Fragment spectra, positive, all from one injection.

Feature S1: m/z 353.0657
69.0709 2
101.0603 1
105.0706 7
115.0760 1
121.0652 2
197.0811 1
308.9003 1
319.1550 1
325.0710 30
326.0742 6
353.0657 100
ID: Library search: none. Ranked ion formulas (unconfirmed): C19H13O7+ (49% of fragment height). Neutral losses: CO to 325.0710. Small ions: 121.0652 C8H9O+, 105.0706 C8H9+. Retention time: 10.4 min.

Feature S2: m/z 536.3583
105.0706 22 C8H9+
135.0809 41 C9H11O+
173.0963 24 C12H13O+
209.1175 21 C12H17O3+
227.1432 19 C16H19O+
253.1588 17 C18H21O+
279.1958 67 C17H27O3+
283.1549 23 C15H23O5+
317.2270 26
335.2372 100
336.2405 27
353.2480 19
410.2690 27 C23H38O6+•
428.2796 24 C23H40O7+•
ID: C30H50NO7+; most likely C30H49NO7 as [M+H]+. No structure assigned. Likely class: Steroids and steroid derivatives. This scan alone may not settle the call. Retention time: 10.4 min.

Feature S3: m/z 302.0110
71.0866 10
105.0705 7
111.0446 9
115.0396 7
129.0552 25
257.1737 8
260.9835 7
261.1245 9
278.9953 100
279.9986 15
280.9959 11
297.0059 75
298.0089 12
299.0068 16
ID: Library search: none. Formula: undetermined. Retention time: 10.4 min.

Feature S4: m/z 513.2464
135.0808 13 C9H11O+
173.0964 7 C12H13O+
177.0914 6 C11H13O2+
227.0833 6
229.0802 4
245.1538 4 C16H21O2+
319.2421 6
337.2527 11
355.2633 64
356.2668 18
373.2723 4
441.3009 21
442.3036 9
513.2461 100 C27H38NaO8+ (precursor)
ID: C27H38NaO8+; most likely C27H38O8 as [M+Na]+. No structure assigned. Retention time: 10.4 min.

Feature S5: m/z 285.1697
71.0865 21 C5H11+
73.0658 18 C4H9O+
87.0449 14 C4H7O2+ (loss of C11H18O3)
101.0241 6 C4H5O3+ (loss of C11H20O2)
101.0604 46 C5H9O2+ (loss of C10H16O3)
115.0394 36 C5H7O3+ (loss of C10H18O2)
139.0757 13 C8H11O2+ (loss of C7H14O3)
143.0343 11 C6H7O4+ (loss of C9H18O)
155.0704 100 C8H11O3+ (loss of C7H14O2)
156.0738 9
169.0861 12 C9H13O3+ (loss of C6H12O2)
181.0862 13 C10H13O3+ (loss of C5H12O2)
197.0813 32 C10H13O4+ (loss of C5H12O)
281.0336 7
ID: Best ion formula, uncertain: C15H25O5+. This scan alone may not settle the call. Retention time: 10.4 min.

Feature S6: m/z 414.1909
157.1014 19 C12H13+
170.0450 16 C7H8NO4+
185.1329 47 C14H17+
211.1122 37 C15H15O+
213.1277 100 C15H17O+
239.1069 29 C16H15O2+ (loss of C7H13NO4)
241.1225 58 C16H17O2+ (loss of C7H11NO4)
253.1227 14 C17H17O2+ (loss of C6H11NO4)
265.1228 19 C18H17O2+ (loss of C5H11NO4)
273.1495 23 C17H21O3+ (loss of C6H7NO3)
297.0396 78
318.1493 18 C21H20NO2+ (loss of C2H8O4)
336.1597 37 C21H22NO3+ (loss of C2H6O3)
338.1759 16 C21H24NO3+ (loss of C2H4O3)
ID: C23H28NO6+; most likely C23H27NO6 as [M+H]+. No structure assigned. Retention time: 10.5 min.

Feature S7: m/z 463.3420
101.0605 23 C5H9O2+
118.1231 12
127.0760 40 C7H11O2+
213.1642 10 C16H21+
245.1535 9 C16H21O2+
319.2425 22
337.2527 35
338.2564 11
355.2633 35
356.2665 12
427.3210 24 C28H43O3+ (loss of 2 H2O)
428.3255 9
445.3308 15 C28H45O4+ (loss of H2O)
463.3417 100 C28H47O5+ (precursor)
ID: [M+H-H2O]+ of C28H48O6; probably CCC(O)COC(=O)CCC(C)C1CCC2C3C(O)CC4CC(O)CCC4(C)C3CC(O)C12C or a near isomer. Likely class: Steroids and steroid derivatives. Retention time: 10.4 min.
Possible structures for C28H48O6 [M+H-H2O]+ (probability): CCC(O)COC(=O)CCC(C)C1CCC2C3C(O)CC4CC(O)CCC4(C)C3CC(O)C12C (0.05); CC(O)C(C)OC(=O)CCC(C)C1CCC2C3C(O)CC4CC(O)CCC4(C)C3CC(O)C12C (0.03); CCC(CO)OC(=O)CCC(C)C1CCC2C3C(O)CC4CC(O)CCC4(C)C3CC(O)C12C (0.03); something else (0.89)

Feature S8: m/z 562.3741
90.0922 100 C4H12NO+
115.0758 75 C6H11O2+
130.0867 40 C6H12NO2+
173.0961 29 C12H13O+
185.1328 28 C14H17+
213.1277 38 C15H17O+
241.1230 26 C16H17O2+
319.2424 57
337.2526 83 C24H33O+
412.2851 43 C26H38NO3+ (loss of C6H14O4)
466.3321 76 C30H44NO3+ (loss of C2H8O4)
484.3432 30 C30H46NO4+ (loss of C2H6O3)
544.3622 44
562.3735 38 C32H52NO7+ (precursor)
ID: Best ion formula, uncertain: C32H52NO7+. Retention time: 10.4 min.

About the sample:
Organism: Fusarium fujikuroi
Acquired on: Q Exactive
Treatment: unconditioned medium control
Medium: low-nitrogen ICI medium (6 mM NH4NO3)
Material: culture extract
Study: Fusarium
Tags: Co-Culture 10% ICI 100% ICI
